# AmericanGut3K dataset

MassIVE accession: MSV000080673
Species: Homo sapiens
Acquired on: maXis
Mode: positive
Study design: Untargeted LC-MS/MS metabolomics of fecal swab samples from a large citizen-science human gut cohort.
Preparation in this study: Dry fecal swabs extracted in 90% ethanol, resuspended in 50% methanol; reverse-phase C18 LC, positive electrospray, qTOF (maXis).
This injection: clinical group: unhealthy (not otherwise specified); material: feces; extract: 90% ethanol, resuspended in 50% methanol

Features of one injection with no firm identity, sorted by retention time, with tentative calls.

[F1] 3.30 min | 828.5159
dominant (above 40% of base peak) | 828.5172 [C36H78NO19+ precursor]
intermediate (10-40%) | 87.0439 [C4H7O2+],89.0595 [C4H9O2+],133.0856,177.1116 [C8H17O4+]
minor (below 10%) | 90.0624,103.0400 [C4H7O3+],113.0581,131.0695 [C6H11O3+],134.0913,177.0764 [C7H13O5+],179.1080,205.0151,239.1521,253.1015 [C20H13+],290.0332,311.0223,337.1330,352.1945,353.2205 [C19H31NO5+•],362.1338,372.0775 [C11H18NO13+],373.1333 [C13H25O12+],499.1894,506.1549,537.6925,545.2588,547.3425,595.3489,744.9162,811.4891 [C36H75O19+ (NH3 lost)],812.4895,825.3016,825.4745,826.3531,826.4615
Call: Tentatively OCCOCCOCCOCCOCCOCCOCCOCCOCCOCCOCCOCCOCCOCCOCCOCCOCCOCCO (C36H74O19, [M+NH4]+). Class: Organooxygen compounds. Estimated probability 0.58.
Structure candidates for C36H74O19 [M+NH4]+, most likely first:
  OCCOCCOCCOCCOCCOCCOCCOCCOCCOCCOCCOCCOCCOCCOCCOCCOCCOCCO, p=0.58
  none of these, p=0.42

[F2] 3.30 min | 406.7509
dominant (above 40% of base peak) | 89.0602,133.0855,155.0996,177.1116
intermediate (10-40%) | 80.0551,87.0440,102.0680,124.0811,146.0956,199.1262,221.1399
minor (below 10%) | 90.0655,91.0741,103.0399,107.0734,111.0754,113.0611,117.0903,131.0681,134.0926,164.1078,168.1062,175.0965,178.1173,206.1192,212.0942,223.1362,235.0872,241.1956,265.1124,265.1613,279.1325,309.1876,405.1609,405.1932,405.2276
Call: Fragments with one fitting formula: 89.0602 C4H9O2+, 87.0440 C4H7O2+. Often a marker: 89.0602 (polyethylene glycol unit); isomers are possible.

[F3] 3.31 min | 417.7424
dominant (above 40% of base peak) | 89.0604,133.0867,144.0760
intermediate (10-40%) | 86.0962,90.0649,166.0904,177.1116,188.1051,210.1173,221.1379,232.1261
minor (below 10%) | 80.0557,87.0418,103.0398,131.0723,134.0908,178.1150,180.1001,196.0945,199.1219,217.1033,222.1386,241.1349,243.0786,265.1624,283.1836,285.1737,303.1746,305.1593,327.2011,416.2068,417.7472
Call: Fragments with one fitting formula: 89.0604 C4H9O2+, 86.0962 C5H12N+. Often a marker: 89.0604 (polyethylene glycol unit); isomers are possible.

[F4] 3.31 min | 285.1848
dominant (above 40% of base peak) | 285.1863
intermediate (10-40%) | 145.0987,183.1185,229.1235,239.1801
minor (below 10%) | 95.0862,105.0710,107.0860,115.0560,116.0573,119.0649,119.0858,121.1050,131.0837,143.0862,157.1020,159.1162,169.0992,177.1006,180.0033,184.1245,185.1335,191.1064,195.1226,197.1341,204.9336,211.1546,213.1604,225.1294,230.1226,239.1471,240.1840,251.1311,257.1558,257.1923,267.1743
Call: Ion formula C19H25O2+; adduct and structure open.

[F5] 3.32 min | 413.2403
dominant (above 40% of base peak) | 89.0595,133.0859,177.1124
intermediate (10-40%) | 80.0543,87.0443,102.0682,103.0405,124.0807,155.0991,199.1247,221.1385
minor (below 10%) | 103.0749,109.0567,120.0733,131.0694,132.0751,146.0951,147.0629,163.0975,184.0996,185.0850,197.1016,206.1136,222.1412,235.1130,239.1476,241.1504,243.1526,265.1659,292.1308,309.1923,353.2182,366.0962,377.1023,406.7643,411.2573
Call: Likely magnesium adduct ion: MgC15H39N3O6S+. Estimated probability 0.61.

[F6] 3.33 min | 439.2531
dominant (above 40% of base peak) | 89.0599 [C4H9O2+],133.0864,177.1127 [C8H17O4+]
intermediate (10-40%) | 144.0761,155.0988,166.0897,188.1048,199.1252,210.1135,221.1398,232.1309,243.1496
minor (below 10%) | 80.0547,87.0446 [C4H7O2+],90.0643,102.0664,107.0696,111.0752,117.0916,124.0816,131.0718,134.0919,135.0896,175.0958,222.1440,239.1474,254.1421,265.1631,276.1580,428.2630,437.2073,437.2380
Call: Best ion formula, uncertain: C20H39O10+. Another ion of the same compound would help confirm this. Estimated probability 0.54.

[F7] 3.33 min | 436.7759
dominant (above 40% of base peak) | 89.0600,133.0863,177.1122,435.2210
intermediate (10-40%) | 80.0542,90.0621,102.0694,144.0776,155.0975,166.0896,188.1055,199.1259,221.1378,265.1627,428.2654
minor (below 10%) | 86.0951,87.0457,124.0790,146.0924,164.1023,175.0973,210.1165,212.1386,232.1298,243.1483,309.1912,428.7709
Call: Fragments with one fitting formula: 89.0600 C4H9O2+. Often a marker: 89.0600 (polyethylene glycol unit); isomers are possible.

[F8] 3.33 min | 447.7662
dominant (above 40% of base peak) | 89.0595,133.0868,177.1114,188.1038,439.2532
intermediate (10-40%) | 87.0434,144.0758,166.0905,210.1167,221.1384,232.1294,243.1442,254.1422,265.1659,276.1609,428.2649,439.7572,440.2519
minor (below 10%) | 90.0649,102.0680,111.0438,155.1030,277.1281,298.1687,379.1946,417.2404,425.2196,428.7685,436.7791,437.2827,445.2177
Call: Fragments with one fitting formula: 111.0438 C6H7O2+, 89.0595 C4H9O2+. Often a marker: 89.0595 (polyethylene glycol unit); isomers are possible.

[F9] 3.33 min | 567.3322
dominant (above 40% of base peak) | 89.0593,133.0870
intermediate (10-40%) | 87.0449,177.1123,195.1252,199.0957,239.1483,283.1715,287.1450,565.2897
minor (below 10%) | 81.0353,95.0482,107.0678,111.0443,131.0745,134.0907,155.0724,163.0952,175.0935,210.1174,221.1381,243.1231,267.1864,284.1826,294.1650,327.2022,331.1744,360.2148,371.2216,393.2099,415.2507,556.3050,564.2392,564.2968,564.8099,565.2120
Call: Fragments with one fitting formula: 111.0443 C6H7O2+, 89.0593 C4H9O2+. Often a marker: 89.0593 (polyethylene glycol unit); isomers are possible.

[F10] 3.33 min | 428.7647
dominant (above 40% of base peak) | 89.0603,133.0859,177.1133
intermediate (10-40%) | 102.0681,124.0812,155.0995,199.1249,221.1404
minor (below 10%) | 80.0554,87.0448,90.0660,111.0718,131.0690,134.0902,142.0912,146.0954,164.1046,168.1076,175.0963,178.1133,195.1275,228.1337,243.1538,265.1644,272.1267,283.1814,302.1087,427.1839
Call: Fragments with one fitting formula: 89.0603 C4H9O2+. Often a marker: 89.0603 (polyethylene glycol unit); isomers are possible.

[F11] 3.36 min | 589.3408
dominant (above 40% of base peak) | 89.0597 [C4H9O2+],133.0861,177.1113 [C8H17O4+],578.3211
intermediate (10-40%) | 87.0437 [C4H7O2+],113.0588 [C6H9O2+],131.0705 [C6H11O3+],151.0970 [C6H15O4+],155.0697 [C8H11O3+],195.1201,199.1014,221.1380 [C10H21O5+],239.1493 [C10H23O6+],283.1747 [C12H27O7+],305.1580,578.8286,579.3228,586.3044,586.8151,587.3030
minor (below 10%) | 99.0438 [C5H7O2+],111.0440 [C6H7O2+],134.0871,173.0779,217.1041,243.1196,272.1580,287.1446,287.1667,327.2011 [C14H31O8+],331.1739,371.2295,437.2376,481.2612,579.8209,587.2578
Call: Ion formula C26H53O14+; adduct and structure open. A better scan would help confirm this. Estimated probability 0.91.
Structure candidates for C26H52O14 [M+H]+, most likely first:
  COC(=O)CCOCCOCCOCCOCCOCCOCCOCCOCCOCCOCCOCCO, p=0.07
  CC(=O)OCCOCCOCCOCCOCCOCCOCCOCCOCCOCCOCCOCCO (in silico), p=0.04
  none of these, p=0.89

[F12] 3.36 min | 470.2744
dominant (above 40% of base peak) | 89.0603 [C4H9O2+],133.0870
intermediate (10-40%) | 87.0433 [C4H7O2+],90.0614,95.0510,99.0450 [C5H7O2+],107.0719,111.0433 [C6H7O2+],122.0646,131.0719,134.0939,135.0922,144.0759,147.1308,155.0706 [C8H11O3+],166.0863 [C9H12NO2+],177.1059,181.1004 [C14H13+],183.1512,195.1219 [C8H19O5+],201.1100,210.1204,221.1402 [C13H19NO2+•],239.1444,241.0899,241.1288 [C9H21O7+],275.0558,285.1631,305.1729,327.2119,349.1849 [C16H29O8+ (C8H11N lost)],435.2043,461.2680,468.2100
minor (below 10%) | 130.0884,301.0508
Call: Best ion formula, uncertain: C24H40NO8+. Estimated probability 0.58.

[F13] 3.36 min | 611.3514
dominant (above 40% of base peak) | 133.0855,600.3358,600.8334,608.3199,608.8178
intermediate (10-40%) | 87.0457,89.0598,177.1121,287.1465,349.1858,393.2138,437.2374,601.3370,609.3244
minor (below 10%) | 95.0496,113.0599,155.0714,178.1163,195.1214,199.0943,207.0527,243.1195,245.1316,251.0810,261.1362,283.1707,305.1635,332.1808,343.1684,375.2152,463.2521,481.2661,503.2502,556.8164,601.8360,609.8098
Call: Fragments with one fitting formula: 113.0599 C6H9O2+, 95.0496 C6H7O+, 89.0598 C4H9O2+. Often a marker: 89.0598 (polyethylene glycol unit); isomers are possible.

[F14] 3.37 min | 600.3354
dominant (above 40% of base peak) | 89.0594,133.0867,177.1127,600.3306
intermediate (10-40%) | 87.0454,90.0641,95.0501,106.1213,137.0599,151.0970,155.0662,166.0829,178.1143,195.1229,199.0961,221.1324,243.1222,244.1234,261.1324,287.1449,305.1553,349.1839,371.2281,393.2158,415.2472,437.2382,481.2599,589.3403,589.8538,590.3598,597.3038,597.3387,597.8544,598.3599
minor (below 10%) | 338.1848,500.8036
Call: Fragments with one fitting formula: 151.0970 C6H15O4+, 137.0599 C8H9O2+, 89.0594 C4H9O2+. Often a marker: 89.0594 (polyethylene glycol unit); isomers are possible.

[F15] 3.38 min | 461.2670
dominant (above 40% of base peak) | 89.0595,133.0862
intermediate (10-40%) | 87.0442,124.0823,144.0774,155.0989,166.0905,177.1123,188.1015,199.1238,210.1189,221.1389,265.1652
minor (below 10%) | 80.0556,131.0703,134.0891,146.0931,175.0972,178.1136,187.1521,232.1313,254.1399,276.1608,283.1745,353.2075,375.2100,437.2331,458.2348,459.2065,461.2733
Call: Fragments with one fitting formula: 89.0595 C4H9O2+, 87.0442 C4H7O2+. Often a marker: 89.0595 (polyethylene glycol unit); isomers are possible.
